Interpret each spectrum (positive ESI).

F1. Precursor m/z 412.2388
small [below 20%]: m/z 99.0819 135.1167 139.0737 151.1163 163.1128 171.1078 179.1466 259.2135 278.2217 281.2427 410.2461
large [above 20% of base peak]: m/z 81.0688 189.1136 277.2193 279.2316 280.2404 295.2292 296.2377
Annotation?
Small ions: 99.0819 C6H11O+. Eluted at 3.9 min.

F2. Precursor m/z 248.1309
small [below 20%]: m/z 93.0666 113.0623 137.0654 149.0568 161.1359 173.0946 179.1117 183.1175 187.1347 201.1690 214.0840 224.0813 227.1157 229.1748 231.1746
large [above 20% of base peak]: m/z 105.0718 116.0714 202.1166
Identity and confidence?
Small ions: 116.0714 C5H10NO2+. Tentative formulas, best first: C14H18NO3+ (29% of fragment height). Eluted at 3.9 min.

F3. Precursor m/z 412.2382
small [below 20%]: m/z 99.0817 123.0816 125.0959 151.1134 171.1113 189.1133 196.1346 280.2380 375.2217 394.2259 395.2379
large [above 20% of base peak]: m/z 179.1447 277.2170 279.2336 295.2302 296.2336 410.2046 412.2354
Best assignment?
Neutral losses: H2O to 394.2259. Small ions: 151.1134 C10H15O+. Eluted at 3.9 min.

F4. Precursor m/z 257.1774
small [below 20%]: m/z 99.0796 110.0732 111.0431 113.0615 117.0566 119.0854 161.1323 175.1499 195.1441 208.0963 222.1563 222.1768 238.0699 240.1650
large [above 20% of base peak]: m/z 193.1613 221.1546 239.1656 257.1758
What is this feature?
Tentative composition C14H25O4+. A better scan would help confirm this. Confidence 0.76. Eluted at 3.9 min.
Peak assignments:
- 257.1758 precursor
- 239.1656 C14H23O3+
- 221.1546 C14H21O2+
- 193.1613 C13H21O+
- 175.1499 C13H19+
- 161.1323 C12H17+
- 119.0854 C9H11+
- 117.0566 C5H9O3+
- 113.0615 C6H9O2+
- 111.0431 C6H7O2+
- 99.0796 C6H11O+

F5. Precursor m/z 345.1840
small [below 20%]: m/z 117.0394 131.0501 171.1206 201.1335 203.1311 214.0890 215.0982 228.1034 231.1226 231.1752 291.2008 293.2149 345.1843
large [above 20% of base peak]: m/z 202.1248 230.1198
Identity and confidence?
Ion C19H25N2O4+, likely [M+H]+ of C19H24N2O4; structure open. A better scan would help confirm this. Confidence 0.84. Eluted at 4.0 min.
Peak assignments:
- 345.1843 precursor
- 230.1198 C14H16NO2+
- 228.1034 C14H14NO2+
- 214.0890 C13H12NO2+
- 202.1248 C13H16NO+
- 131.0501 C9H7O+

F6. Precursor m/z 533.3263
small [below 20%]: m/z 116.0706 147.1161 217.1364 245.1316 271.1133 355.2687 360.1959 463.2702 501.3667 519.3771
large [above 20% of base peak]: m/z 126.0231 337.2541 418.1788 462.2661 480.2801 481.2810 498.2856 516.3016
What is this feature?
Ion C26H49N2O7S+, likely [M+NH4]+ of C26H45NO7S; structure open. Likely class: Steroids and steroid derivatives. Confidence 0.98. Eluted at 4.0 min.
Candidates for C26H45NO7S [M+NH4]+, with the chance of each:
- 0.06 taurohyocholic acid, CC(CCC(=O)NCCS(=O)(=O)O)C1CCC2C3C(O)C(O)C4CC(O)CCC4(C)C3CCC12C
- 0.05 CC(CCC(=O)NCCS(=O)(=O)O)C1CCC2C3(O)CCC4CC(O)CCC4(C)C3CC(O)C12C
- 0.05 CC(CCC(=O)NCCS(=O)(=O)O)C1CCC2C3C(O)CC4CC(O)CCC4(C)C3(O)CCC12C
- 0.04 CC(CCC(=O)NCCS(=O)(=O)O)C1CCC2(O)C3C(O)CC4CC(O)CCC4(C)C3CCC12C
- 0.80 not listed
Peak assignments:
- 516.3016 C26H46NO7S+
- 480.2801 C26H42NO5S+
- 355.2687 C21H39O2S+
- 147.1161 C11H15+
- 126.0231 C2H8NO3S+
- 116.0706 C5H10NO2+

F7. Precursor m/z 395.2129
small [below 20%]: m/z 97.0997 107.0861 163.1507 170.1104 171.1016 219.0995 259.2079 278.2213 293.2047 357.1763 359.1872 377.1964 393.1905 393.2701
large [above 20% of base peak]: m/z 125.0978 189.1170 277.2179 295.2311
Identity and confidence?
Small ions: 125.0978 C8H13O+, 107.0861 C8H11+. Eluted at 4.0 min.

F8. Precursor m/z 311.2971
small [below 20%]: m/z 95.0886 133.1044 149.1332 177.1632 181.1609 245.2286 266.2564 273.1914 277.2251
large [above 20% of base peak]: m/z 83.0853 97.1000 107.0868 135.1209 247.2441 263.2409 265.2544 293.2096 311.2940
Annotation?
Ion C20H39O2+, likely [M+H]+ of C20H38O2; structure open. Eluted at 4.0 min.

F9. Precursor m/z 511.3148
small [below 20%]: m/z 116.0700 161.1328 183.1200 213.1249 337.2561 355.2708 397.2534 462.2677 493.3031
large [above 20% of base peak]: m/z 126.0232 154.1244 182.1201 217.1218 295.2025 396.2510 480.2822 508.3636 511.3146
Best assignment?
Ion C25H43N4O7+, likely [M+H]+ of C25H42N4O7; structure open. A better scan would help confirm this. Confidence 0.87. Eluted at 4.0 min.
Peak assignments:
- 511.3146 precursor
- 493.3031 C25H41N4O6+
- 396.2510 C20H34N3O5+
- 355.2708 C18H35N4O3+
- 295.2025 C16H27N2O3+
- 213.1249 C10H17N2O3+
- 161.1328 C12H17+
- 154.1244 C9H16NO+

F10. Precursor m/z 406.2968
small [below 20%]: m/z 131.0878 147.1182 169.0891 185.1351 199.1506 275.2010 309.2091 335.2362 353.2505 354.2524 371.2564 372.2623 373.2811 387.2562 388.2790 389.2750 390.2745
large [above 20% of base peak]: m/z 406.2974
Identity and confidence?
Tentative composition C24H40NO4+. Eluted at 4.0 min.

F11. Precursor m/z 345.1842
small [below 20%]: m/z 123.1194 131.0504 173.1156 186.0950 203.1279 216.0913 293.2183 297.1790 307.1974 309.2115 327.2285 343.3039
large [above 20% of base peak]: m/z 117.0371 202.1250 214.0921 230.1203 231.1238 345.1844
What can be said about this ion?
Ion C19H25N2O4+, likely [M+H]+ of C19H24N2O4; structure open. A better scan would help confirm this. Confidence 0.87. Eluted at 4.0 min.
Peak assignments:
- 345.1844 precursor
- 230.1203 C14H16NO2+
- 202.1250 C13H16NO+
- 131.0504 C9H7O+

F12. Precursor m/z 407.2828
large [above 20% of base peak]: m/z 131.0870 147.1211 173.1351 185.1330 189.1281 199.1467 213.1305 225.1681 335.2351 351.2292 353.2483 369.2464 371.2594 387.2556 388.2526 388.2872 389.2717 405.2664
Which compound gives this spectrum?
Composition C24H39O5+; not identified further. A better scan would help confirm this. Eluted at 4.0 min.

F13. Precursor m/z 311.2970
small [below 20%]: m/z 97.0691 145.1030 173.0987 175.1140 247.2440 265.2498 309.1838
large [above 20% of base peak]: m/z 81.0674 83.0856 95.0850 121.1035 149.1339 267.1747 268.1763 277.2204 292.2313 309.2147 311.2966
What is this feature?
Tentative composition C20H39O2+. A better scan would help confirm this. Much of the strong signal is not assigned to this ion. Eluted at 4.0 min.

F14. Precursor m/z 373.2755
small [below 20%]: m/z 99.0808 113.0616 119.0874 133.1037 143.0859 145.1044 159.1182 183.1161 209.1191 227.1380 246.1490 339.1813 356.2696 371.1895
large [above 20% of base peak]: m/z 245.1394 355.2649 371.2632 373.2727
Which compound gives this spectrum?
Tentative composition C24H37O3+. Eluted at 4.0 min.

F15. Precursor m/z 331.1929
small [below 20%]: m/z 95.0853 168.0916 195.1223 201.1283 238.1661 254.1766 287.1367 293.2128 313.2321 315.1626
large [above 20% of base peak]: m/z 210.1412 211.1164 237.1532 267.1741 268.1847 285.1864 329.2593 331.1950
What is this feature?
Tentative composition C20H27O4+. Eluted at 4.1 min.

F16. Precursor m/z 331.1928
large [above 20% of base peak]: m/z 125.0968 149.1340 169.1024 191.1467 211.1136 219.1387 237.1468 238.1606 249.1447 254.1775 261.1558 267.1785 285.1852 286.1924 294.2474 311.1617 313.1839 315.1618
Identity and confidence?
Neutral losses: H2O to 313.1839, CH2O2 + H2O to 267.1785. Small ions: 169.1024 C13H13+, 149.1340 C11H17+. Eluted at 4.1 min.

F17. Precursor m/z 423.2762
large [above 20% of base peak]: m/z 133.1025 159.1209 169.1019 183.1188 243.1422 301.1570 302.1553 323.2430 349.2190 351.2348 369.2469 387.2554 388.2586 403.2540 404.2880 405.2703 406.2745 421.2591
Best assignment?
Neutral losses: 2 H2O to 387.2554, 3 H2O to 369.2469. Small ions: 133.1025 C10H13+. Eluted at 4.1 min.

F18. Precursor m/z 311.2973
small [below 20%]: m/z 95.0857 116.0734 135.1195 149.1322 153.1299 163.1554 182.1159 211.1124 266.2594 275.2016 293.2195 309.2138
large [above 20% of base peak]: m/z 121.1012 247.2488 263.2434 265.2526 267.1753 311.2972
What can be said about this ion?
Composition C20H39O2+; not identified further. A better scan would help confirm this. Much of the strong signal is not assigned to this ion. Eluted at 4.1 min.

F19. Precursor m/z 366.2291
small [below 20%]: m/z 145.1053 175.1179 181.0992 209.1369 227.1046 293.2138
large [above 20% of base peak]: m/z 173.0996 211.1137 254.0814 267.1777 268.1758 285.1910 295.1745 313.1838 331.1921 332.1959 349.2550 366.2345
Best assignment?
Composition C20H32NO5+; not identified further. Eluted at 4.1 min.

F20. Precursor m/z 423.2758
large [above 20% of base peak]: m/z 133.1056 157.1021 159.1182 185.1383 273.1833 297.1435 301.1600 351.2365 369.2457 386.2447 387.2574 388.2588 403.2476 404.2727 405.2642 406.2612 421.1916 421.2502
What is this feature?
Neutral losses: H2O to 405.2642, 2 H2O to 387.2574, 3 H2O to 369.2457. Small ions: 159.1182 C12H15+, 157.1021 C12H13+. Eluted at 4.1 min.

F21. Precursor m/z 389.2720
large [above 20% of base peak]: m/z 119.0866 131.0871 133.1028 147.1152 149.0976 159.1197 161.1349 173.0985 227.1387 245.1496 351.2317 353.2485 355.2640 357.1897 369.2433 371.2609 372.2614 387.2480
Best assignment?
Neutral losses: H2O to 371.2609. Small ions: 149.0976 C10H13O+, 133.1028 C10H13+, 131.0871 C10H11+, 119.0866 C9H11+. Eluted at 4.1 min.

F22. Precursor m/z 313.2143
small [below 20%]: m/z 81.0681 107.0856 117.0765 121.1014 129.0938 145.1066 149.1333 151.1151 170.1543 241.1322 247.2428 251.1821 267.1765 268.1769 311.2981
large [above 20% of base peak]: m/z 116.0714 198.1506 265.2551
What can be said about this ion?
Ion C16H29N2O4+, likely [M+H]+ of C16H28N2O4; structure open. A better scan would help confirm this. Confidence 0.87. Eluted at 4.1 min.
Peak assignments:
- 198.1506 C11H20NO2+
- 170.1543 C10H20NO+
- 149.1333 C11H17+
- 121.1014 C9H13+
- 116.0714 C5H10NO2+
- 107.0856 C8H11+

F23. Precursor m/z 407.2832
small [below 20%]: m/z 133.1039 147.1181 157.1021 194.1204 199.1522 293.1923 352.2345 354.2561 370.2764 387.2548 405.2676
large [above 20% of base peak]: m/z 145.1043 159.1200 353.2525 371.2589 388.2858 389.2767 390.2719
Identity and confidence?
Composition C24H39O5+; not identified further. A better scan would help confirm this. Eluted at 4.1 min.

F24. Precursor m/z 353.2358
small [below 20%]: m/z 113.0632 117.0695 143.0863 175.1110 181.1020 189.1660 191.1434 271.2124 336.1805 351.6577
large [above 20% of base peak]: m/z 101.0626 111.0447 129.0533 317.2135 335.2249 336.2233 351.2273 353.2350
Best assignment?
Composition C20H33O5+; not identified further. A better scan would help confirm this. Eluted at 4.1 min.

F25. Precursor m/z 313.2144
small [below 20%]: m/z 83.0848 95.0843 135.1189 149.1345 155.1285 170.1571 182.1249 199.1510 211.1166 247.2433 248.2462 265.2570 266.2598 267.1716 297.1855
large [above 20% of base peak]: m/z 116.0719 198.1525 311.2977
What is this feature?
Ion C16H29N2O4+, likely [M+H]+ of C16H28N2O4; structure open. A better scan would help confirm this. Confidence 0.87. Eluted at 4.1 min.
Peak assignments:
- 267.1716 C14H23N2O3+
- 149.1345 C11H17+
- 135.1189 C10H15+
- 116.0719 C5H10NO2+
- 83.0848 C6H11+

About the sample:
Sample origin: Mus musculus
Acquired on: maXis
Study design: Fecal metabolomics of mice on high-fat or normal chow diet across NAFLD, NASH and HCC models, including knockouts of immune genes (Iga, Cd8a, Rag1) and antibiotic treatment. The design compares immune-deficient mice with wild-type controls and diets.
Run details: method: reverse phase C18, ESI positive, maXis Impact HD; material: feces; extract: ethanol-water (9:1); time: 11 months; antibiotics: none; strain: C57Bl/6; genotype: Cd8a knockout; health: NASH, HCC, CD8KO; treatment: high-fat diet
Data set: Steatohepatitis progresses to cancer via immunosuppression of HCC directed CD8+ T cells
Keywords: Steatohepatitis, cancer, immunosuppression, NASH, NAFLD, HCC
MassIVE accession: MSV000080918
